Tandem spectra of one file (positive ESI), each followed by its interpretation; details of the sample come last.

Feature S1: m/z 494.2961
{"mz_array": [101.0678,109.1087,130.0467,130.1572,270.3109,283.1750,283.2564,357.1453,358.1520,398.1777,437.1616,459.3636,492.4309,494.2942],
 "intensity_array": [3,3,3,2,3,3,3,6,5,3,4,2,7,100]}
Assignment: By mass alone: 130.1572 C8H20N+. Observed at 30.9 min.

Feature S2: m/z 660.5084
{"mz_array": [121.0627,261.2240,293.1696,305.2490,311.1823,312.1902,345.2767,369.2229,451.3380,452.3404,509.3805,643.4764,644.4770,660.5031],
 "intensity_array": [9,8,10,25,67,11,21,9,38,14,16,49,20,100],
 "assignment": ["C8H9O+","","","C20H33O2+","C17H27O5+","","C23H37O2+","","","","","C36H67O9+ (NH3 lost)","","C36H70NO9+ (precursor)"]}
Assignment: Ion formula probably C36H70NO9+. Observed at 30.7 min.

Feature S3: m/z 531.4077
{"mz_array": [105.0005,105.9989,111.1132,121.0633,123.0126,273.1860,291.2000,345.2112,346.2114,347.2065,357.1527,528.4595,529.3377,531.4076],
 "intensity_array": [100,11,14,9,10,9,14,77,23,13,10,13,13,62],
 "assignment": ["C3H5O2S+","","","C8H9O+","","","C15H31O3S+","C18H33O4S+","","","","","","C30H59O5S+ (precursor)"]}
Assignment: [M+H]+ of C30H58O5S; a weak lead is CCCCCCCCCCCCOC(=O)CCSCCC(=O)OCCCCCCC(O)CCCCC or something close to it. Class: Carboxylic acids and derivatives. Observed at 29.8 min.
Candidates for C30H58O5S [M+H]+, with the chance of each: Didodecyl 3,3'-sulphinylbispropionate, CCCCCCCCCCCCOC(=O)CC[S+]([O-])CCC(=O)OCCCCCCCCCCCC, p=0.29; CCCCCCCCCCCCOC(=O)CCSCCC(=O)OCCCCCCC(O)CCCCC, p=0.09; not listed, p=0.62

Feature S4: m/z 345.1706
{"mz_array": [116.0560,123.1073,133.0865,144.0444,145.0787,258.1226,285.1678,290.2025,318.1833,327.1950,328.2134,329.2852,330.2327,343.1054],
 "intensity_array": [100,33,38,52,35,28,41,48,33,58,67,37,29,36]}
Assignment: Ion formula probably C20H25O5+. This spectrum alone may not be enough to confirm it. Some main peaks are unassigned, so the spectrum may be mixed. Observed at 30.9 min.

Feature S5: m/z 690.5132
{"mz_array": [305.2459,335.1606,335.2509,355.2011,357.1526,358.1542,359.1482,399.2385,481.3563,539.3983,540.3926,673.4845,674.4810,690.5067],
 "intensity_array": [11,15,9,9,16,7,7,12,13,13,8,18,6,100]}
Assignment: Ranked ion formulas (unconfirmed): C44H68NO5+, score 0.23; C37H73NO8P+, score 0.19. Losses from the precursor: NH3 to 673.4845. Observed at 29.3 min.

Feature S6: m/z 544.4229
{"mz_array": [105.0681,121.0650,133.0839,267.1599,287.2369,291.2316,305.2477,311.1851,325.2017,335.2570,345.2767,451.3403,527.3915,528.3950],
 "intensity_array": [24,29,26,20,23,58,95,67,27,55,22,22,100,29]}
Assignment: C30H58NO7+; most likely C30H54O7 as [M+NH4]+. No structure assigned. Observed at 29.3 min.

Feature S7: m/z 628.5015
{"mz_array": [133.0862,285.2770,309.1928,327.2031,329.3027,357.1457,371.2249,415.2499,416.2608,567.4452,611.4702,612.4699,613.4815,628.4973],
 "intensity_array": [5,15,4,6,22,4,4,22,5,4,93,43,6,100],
 "assignment": ["C6H13O3+","C18H37O2+","","","C20H41O3+","","C16H35O9+","C18H39O10+","","C30H63O9+ (C2H7NO lost)","C32H67O10+ (NH3 lost)","C31H66NO10+ (CH4 lost)","","C32H70NO10+ (precursor)"]}
Assignment: Ion formula probably C32H70NO10+. Class: Organooxygen compounds. Observed at 30.2 min.

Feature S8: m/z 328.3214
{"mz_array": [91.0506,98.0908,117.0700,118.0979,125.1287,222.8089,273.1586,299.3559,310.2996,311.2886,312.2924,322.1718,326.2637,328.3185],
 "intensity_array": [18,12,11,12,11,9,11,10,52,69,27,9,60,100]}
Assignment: By mass alone: 118.0979 C4H12N3O+. Observed at 30.7 min.

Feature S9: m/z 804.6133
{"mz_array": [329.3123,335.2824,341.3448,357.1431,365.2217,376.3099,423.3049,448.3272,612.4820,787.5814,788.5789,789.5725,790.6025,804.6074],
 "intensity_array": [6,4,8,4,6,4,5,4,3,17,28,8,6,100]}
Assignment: Losses from the precursor: NH3 to 787.5814. Observed at 29.8 min.

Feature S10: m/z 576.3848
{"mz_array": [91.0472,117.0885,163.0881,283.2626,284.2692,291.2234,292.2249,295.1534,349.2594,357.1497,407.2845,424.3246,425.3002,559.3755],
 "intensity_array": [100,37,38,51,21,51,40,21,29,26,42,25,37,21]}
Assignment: Ion formula probably C33H54NO7+. This scan alone may not settle the call. Observed at 30.3 min.

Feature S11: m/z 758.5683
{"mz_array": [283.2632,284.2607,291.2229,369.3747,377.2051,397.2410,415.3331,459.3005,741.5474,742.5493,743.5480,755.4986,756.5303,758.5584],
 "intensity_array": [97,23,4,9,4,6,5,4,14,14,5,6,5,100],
 "assignment": ["C18H35O2+","","","C24H49O2+","","C18H37O9+","C31H43+","","","","","","","C38H80NO13+ (precursor)"]}
Assignment: [M+NH4]+ of C38H76O13; a weak lead is CCCCCCCCCCCCCCCC(=O)OCCOCCOCCOCCOCCOCCOCCOCCOCCOCCOCCO or something close to it. This scan alone may not settle the call. Observed at 30.9 min.
Candidates for C38H76O13 [M+NH4]+, with the chance of each: CCCCCCCCCCCCCCCC(=O)OCCOCCOCCOCCOCCOCCOCCOCCOCCOCCOCCO, p=0.58; not listed, p=0.42

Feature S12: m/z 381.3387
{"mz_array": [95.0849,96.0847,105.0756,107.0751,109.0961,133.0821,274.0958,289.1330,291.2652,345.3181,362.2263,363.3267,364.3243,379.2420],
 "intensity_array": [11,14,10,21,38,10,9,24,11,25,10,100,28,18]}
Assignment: Ion formula probably C24H45O3+. Observed at 29.4 min.

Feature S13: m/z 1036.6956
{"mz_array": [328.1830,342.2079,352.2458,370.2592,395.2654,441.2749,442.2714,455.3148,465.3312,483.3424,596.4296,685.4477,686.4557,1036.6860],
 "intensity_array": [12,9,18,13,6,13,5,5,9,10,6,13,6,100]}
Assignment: [M+H]+ of C53H93N7O13; a weak lead is Pumilacidin B, CC(C)CCCCCCCCCC1CC(=O)NC(CCC(=O)O)C(=O)NC(CC(C)C)C(=O)NC(CC(C)C)C(=O)NC(CC(C)C)C(=O)NC(CC(=O)O)C(=O)NC(CC(C)C)C(=O)NC(C(C)C)C(=O)O1 or something close to it. Observed at 31.0 min.

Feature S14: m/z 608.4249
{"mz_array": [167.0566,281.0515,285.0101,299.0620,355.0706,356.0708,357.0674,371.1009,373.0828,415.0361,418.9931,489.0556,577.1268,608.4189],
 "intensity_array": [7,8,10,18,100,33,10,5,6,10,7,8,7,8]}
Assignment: Reads as siloxane background ion. Observed at 30.3 min.

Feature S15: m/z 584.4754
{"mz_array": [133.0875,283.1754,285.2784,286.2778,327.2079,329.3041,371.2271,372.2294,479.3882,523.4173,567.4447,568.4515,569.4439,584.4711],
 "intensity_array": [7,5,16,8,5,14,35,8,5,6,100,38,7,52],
 "assignment": ["","C12H27O7+","C18H37O2+","","","","C16H35O9+","","C26H55O7+","C28H59O8+ (C2H7NO lost)","C30H63O9+ (NH3 lost)","","","C30H66NO9+ (precursor)"]}
Assignment: [M+NH4]+ of C30H62O9; a weak lead is CCCCCCCCCCCCCCOCCOCCOCCOCCOCCOCCOCCOCCO or something close to it. Class: Organooxygen compounds. Observed at 30.3 min.
Candidates for C30H62O9 [M+NH4]+, with the chance of each: CCCCCCCCCCCCCCOCCOCCOCCOCCOCCOCCOCCOCCO, p=0.55; not listed, p=0.45

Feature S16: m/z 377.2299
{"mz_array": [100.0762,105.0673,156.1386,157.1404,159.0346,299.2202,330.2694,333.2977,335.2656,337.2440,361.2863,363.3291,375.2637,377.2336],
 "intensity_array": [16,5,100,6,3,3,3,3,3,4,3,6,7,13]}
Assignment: Ranked ion formulas (unconfirmed): C17H33N2O7+, score 0.11. Observed at 30.1 min.

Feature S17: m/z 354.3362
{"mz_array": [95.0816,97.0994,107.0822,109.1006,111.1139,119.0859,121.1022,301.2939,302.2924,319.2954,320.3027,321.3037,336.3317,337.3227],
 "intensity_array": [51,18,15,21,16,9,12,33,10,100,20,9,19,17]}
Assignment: Losses from the precursor: H2O + NH3 to 319.2954. By mass alone: 121.1022 C9H13+, 97.0994 C7H13+. Observed at 29.8 min.

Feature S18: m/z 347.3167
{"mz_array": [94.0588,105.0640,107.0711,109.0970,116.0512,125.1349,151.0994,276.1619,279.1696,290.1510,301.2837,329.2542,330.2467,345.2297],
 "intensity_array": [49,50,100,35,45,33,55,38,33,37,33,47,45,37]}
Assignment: By mass alone: 105.0640 C3H9N2O2+. Observed at 30.7 min.

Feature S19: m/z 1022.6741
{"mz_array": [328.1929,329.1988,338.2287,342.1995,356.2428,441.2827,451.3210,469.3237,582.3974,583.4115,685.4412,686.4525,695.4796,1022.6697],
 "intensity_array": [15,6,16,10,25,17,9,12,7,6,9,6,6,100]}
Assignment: Likely Surfactin B, CC(C)CCCCCCCCC1CC(=O)NC(CCC(=O)O)C(=O)NC(CC(C)C)C(=O)NC(CC(C)C)C(=O)NC(C(C)C)C(=O)NC(CC(=O)O)C(=O)NC(CC(C)C)C(=O)NC(CC(C)C)C(=O)O1 or a close isomer (C52H91N7O13, [M+H]+). Class: Peptidomimetics. Observed at 30.3 min.
Candidates for C52H91N7O13 [M+H]+, with the chance of each: Surfactin B, CC(C)CCCCCCCCC1CC(=O)NC(CCC(=O)O)C(=O)NC(CC(C)C)C(=O)NC(CC(C)C)C(=O)NC(C(C)C)C(=O)NC(CC(=O)O)C(=O)NC(CC(C)C)C(=O)NC(CC(C)C)C(=O)O1, p=0.41; Surfactin, CCCCCCCCCCCC1CC(=O)NC(CCC(=O)O)C(=O)NC(CC(C)C)C(=O)NC(CC(C)C)C(=O)NC(C(C)C)C(=O)NC(CC(=O)O)C(=O)NC(CC(C)C)C(=O)NC(CC(C)C)C(=O)O1, p=0.05; not listed, p=0.54

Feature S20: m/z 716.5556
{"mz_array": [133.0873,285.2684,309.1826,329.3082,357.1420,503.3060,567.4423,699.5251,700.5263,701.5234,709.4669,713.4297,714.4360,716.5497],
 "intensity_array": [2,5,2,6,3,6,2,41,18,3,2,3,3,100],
 "assignment": ["","","C21H25O2+","","","C22H47O12+","","C36H75O12+ (NH3 lost)","","","","","","C36H78NO12+ (precursor)"]}
Assignment: C36H78NO12+; most likely C36H74O12 as [M+NH4]+. No structure assigned. Class: Organooxygen compounds. This scan alone may not settle the call. Observed at 30.0 min.
Candidates for C36H74O12 [M+NH4]+, with the chance of each: CCCCCCCCCCCCCCOCCOCCOCCOCCOCCOCCOCCOCCOCCOCCOCCO, p=0.42; not listed, p=0.58

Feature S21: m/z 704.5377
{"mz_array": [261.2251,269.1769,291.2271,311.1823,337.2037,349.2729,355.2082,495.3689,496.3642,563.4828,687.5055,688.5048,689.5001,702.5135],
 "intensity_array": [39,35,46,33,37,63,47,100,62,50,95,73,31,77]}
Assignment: Losses from the precursor: NH3 to 687.5055. Observed at 30.3 min.

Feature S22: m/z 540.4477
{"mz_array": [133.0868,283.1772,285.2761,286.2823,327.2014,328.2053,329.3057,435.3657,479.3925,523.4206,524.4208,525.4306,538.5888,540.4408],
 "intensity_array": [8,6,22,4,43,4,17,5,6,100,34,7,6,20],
 "assignment": ["","","C18H37O2+","","C14H31O8+","","","C24H51O6+","C26H55O7+ (C2H7NO lost)","C28H59O8+ (NH3 lost)","","","","C28H62NO8+ (precursor)"]}
Assignment: [M+NH4]+ of C28H58O8; a weak lead is CCCCCCCCCCCCCCOCCOCCOCCOCCOCCOCCOCCO or something close to it. Class: Organooxygen compounds. Observed at 30.4 min.
Candidates for C28H58O8 [M+NH4]+, with the chance of each: CCCCCCCCCCCCCCOCCOCCOCCOCCOCCOCCOCCO, p=0.65; not listed, p=0.35

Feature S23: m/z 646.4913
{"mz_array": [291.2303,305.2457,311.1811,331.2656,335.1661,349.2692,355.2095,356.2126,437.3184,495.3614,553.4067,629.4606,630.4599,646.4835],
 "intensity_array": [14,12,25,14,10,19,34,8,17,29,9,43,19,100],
 "assignment": ["C19H31O2+","C20H33O2+","","","","C22H37O3+","C19H31O6+","","","","C32H57O7+ (C3H11NO2 lost)","C35H65O9+ (NH3 lost)","C34H64NO9+ (CH4 lost)","C35H68NO9+ (precursor)"]}
Assignment: Ion formula probably C35H68NO9+. Observed at 29.5 min.

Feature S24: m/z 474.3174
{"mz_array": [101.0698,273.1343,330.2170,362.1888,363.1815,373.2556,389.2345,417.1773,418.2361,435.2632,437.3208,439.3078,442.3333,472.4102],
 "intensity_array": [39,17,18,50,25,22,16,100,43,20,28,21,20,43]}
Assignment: By mass alone: 101.0698 C4H9N2O+. Observed at 30.9 min.

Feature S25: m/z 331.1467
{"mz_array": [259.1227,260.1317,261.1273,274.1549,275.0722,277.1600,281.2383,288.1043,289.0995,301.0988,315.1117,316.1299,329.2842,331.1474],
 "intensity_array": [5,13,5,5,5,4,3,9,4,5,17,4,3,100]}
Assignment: Ranked ion formulas (unconfirmed): C18H20FN2O3+, score 0.57. Top candidate: [M+H]+ of C18H19FN2O3. If C18H20FN2O3+: peaks explained: 315.1117 C17H16FN2O3+, 301.0988 C16H14FN2O3+, 289.0995 C15H14FN2O3+, 288.1043 C16H15FNO3+, 261.1273 C16H18FO2+. Losses from the precursor: C3H6 to 289.0995. Observed at 30.4 min.

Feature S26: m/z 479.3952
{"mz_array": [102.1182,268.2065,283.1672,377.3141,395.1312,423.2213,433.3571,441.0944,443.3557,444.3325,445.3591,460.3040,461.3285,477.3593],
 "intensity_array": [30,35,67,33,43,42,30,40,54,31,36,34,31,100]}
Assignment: Ion formula probably C26H55O7+. Another ion of the same compound would help confirm this. Some main peaks are unassigned, so the spectrum may be mixed. Observed at 30.5 min.

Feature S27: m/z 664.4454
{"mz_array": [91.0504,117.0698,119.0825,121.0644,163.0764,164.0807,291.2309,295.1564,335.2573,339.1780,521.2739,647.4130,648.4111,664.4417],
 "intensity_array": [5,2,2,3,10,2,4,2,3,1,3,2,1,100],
 "assignment": ["","C9H9+","","C8H9O+","C10H11O2+","","C19H31O2+","","C21H35O3+","C18H27O6+","C28H41O9+","C37H59O9+ (NH3 lost)","C36H58NO9+ (CH4 lost)","C37H62NO9+ (precursor)"]}
Assignment: Ion formula probably C37H62NO9+. Observed at 30.2 min.

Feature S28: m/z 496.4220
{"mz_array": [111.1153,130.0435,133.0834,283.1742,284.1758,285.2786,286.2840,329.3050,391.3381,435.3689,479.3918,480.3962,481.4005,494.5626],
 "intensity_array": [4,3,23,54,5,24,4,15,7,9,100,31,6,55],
 "assignment": ["","","","C12H27O7+","","","","","C22H47O5+","C24H51O6+ (C2H7NO lost)","C26H55O7+ (NH3 lost)","","",""]}
Assignment: C26H58NO7+; most likely C26H54O7 as [M+NH4]+. No structure assigned. Class: Organooxygen compounds. Observed at 30.5 min.
Candidates for C26H54O7 [M+NH4]+, with the chance of each: 3,6,9,12,15,18-Hexaoxadotriacontan-1-ol, CCCCCCCCCCCCCCOCCOCCOCCOCCOCCOCCO, p=0.48; not listed, p=0.52

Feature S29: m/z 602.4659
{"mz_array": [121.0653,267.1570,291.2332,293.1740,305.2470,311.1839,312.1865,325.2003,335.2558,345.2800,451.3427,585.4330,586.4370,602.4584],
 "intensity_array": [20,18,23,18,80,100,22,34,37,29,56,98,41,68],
 "assignment": ["C8H9O+","C15H23O4+","C19H31O2+","C17H25O4+","C20H33O2+","C17H27O5+","","C18H29O5+","","","","C33H61O8+ (NH3 lost)","","C33H64NO8+ (precursor)"]}
Assignment: Ion formula probably C33H64NO8+. Observed at 30.1 min.

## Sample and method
Species: Streptomyces
Instrument: micrOTOF-Q II
Preparation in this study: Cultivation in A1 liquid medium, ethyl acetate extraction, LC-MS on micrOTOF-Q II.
Method: micrOTOF-Q II
Material: bacterial culture extract
Strain: BRB-033
Extract: ethyl acetate
Medium: A1 liquid medium
Dataset: Marine Bacteria from Sao / Brazil
Repository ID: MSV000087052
